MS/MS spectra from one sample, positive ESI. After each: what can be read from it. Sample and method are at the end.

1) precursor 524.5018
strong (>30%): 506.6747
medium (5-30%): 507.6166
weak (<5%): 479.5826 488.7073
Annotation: Tentative composition C33H66NO3+. This scan alone may not settle the call. RT = 55.2 min

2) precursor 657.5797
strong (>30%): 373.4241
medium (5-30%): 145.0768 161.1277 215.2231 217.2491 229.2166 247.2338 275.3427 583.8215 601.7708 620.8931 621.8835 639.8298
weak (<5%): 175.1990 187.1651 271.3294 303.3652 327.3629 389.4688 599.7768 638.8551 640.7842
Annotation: Composition C43H77O4+; not identified further. This scan alone may not settle the call. RT = 55.2 min

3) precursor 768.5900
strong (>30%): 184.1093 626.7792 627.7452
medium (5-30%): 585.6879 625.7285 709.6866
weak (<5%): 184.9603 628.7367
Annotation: Tentative composition C44H83NO7P+. This scan alone may not settle the call. Some main peaks are unassigned, so the spectrum may be mixed. RT = 55.3 min

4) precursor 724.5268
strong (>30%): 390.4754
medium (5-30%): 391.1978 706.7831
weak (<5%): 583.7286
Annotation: Tentative composition C41H75NO7P+. Some main peaks are unassigned, so the spectrum may be mixed. RT = 55.5 min

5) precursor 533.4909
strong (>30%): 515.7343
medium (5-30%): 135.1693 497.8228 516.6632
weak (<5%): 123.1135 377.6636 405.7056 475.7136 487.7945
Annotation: Composition C35H65O3+; not identified further. This scan alone may not settle the call. Some main peaks are unassigned, so the spectrum may be mixed. RT = 55.7 min

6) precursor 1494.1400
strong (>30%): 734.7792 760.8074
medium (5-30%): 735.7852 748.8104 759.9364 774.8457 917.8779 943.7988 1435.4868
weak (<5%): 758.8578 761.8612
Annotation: Tentative composition C80H164N2NaO16P2+. This ion alone may not settle the call. Some main peaks are unassigned, so the spectrum may be mixed. RT = 55.8 min

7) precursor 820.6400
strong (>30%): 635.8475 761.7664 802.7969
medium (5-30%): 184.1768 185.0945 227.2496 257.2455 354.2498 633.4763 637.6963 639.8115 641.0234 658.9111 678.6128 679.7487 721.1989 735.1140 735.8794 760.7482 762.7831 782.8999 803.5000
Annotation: Tentative composition C45H91NO9P+. This scan alone may not settle the call. Some main peaks are unassigned, so the spectrum may be mixed. RT = 55.9 min

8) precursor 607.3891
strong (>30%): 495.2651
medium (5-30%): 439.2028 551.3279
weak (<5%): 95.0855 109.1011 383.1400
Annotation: C38H56O4P+; most likely C38H55O4P as [M+H]+. No structure assigned. Class: Organic phosphoric acids and derivatives. RT = 56.0 min.
Possible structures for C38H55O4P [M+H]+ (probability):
CC(C)(C)c1ccc(OP(=O)(Oc2ccc(C(C)(C)C)cc2C(C)(C)C)Oc2ccc(C(C)(C)C)cc2C(C)(C)C)cc1 (in silico): 0.16
(2-tert-butylphenyl) bis(2,4-ditert-butylphenyl) phosphate, CC(C)(C)c1ccc(OP(=O)(Oc2ccccc2C(C)(C)C)Oc2ccc(C(C)(C)C)cc2C(C)(C)C)c(C(C)(C)C)c1: 0.04
other: 0.80
Peak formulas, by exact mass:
439.2028 = C26H32O4P+
495.2651 = C30H40O4P+
551.3279 = C34H48O4P+

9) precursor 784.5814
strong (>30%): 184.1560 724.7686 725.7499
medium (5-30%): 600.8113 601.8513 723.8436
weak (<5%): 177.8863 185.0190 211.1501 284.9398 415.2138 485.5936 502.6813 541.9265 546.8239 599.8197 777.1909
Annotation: Tentative composition C44H83NO8P+. This scan alone may not settle the call. Some main peaks are unassigned, so the spectrum may be mixed. RT = 56.1 min

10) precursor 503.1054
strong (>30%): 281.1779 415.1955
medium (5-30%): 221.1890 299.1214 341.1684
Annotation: Reads as siloxane background ion. This scan alone may not settle the call. RT = 56.1 min

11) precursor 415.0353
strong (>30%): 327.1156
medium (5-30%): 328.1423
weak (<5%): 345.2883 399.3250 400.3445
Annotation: Reads as inorganic or metal-containing ion. This scan alone may not settle the call. RT = 56.1 min

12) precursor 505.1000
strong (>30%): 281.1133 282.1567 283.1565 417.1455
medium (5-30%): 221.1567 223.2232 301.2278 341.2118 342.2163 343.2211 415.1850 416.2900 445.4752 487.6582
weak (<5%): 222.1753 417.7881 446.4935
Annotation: Reads as siloxane background ion. This scan alone may not settle the call. RT = 56.2 min

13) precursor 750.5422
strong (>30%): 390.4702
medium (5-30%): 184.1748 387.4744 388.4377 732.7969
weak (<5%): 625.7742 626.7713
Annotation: Tentative composition C43H77NO7P+. Some main peaks are unassigned, so the spectrum may be mixed. RT = 56.4 min

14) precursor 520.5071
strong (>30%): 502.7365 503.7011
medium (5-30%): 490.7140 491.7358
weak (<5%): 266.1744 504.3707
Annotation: Composition C34H66NO2+; not identified further. This scan alone may not settle the call. Some main peaks are unassigned, so the spectrum may be mixed. RT = 56.5 min

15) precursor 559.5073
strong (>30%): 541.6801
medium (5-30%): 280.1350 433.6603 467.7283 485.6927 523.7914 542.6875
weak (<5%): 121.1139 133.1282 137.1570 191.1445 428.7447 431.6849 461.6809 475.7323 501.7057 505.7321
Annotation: Composition C37H67O3+; not identified further. This ion alone may not settle the call. Some main peaks are unassigned, so the spectrum may be mixed. RT = 56.6 min

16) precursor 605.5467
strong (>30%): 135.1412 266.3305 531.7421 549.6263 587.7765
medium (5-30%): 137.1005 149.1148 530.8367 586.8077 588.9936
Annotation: Tentative composition C39H73O4+. This scan alone may not settle the call. RT = 56.6 min

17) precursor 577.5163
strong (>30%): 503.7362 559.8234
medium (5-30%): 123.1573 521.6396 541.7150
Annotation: Composition C37H69O4+; not identified further. This scan alone may not settle the call. RT = 56.6 min

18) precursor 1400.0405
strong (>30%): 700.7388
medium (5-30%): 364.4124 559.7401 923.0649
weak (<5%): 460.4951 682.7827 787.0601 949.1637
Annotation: Tentative composition C78H149N2O14P2+. This ion alone may not settle the call. Some main peaks are unassigned, so the spectrum may be mixed. RT = 56.6 min

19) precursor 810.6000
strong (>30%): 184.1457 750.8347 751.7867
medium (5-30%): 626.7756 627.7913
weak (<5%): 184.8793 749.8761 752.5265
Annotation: Tentative composition C46H85NO8P+. Some main peaks are unassigned, so the spectrum may be mixed. RT = 56.7 min

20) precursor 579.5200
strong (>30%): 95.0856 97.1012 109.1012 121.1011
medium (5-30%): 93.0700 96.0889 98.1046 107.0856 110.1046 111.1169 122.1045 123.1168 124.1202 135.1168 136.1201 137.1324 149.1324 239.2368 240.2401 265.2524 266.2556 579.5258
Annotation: Small ions: 149.1324 C11H17+, 137.1324 C10H17+, 135.1168 C10H15+, 123.1168 C9H15+, 121.1011 C9H13+, 111.1169 C8H15+, 109.1012 C8H13+, 107.0856 C8H11+, 97.1012 C7H13+, 95.0856 C7H11+, 93.0700 C7H9+. Formula: undetermined. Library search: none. RT = 56.9 min

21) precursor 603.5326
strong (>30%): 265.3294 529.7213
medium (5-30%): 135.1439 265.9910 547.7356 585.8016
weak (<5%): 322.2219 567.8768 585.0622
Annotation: Composition C39H71O4+; not identified further. This scan alone may not settle the call. RT = 56.9 min

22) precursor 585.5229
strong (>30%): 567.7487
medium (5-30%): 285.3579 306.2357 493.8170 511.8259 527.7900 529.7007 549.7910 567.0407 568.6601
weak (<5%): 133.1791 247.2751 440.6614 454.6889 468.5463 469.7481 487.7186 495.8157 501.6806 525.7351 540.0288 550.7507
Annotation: Tentative composition C39H69O3+. This ion alone may not settle the call. Some main peaks are unassigned, so the spectrum may be mixed. RT = 57.0 min

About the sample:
Organism or sample type: Homo sapiens
MS platform: LTQ Orbitrap Velos
Preparation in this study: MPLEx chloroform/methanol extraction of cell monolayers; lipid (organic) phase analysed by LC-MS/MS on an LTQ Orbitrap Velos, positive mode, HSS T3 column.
Sample metadata: method: lipidomics LC-MS/MS positive mode, HSS T3 column, LTQ Orbitrap Velos; material: primary human airway epithelial cells; treatment: mock infection; time: 48 h
Data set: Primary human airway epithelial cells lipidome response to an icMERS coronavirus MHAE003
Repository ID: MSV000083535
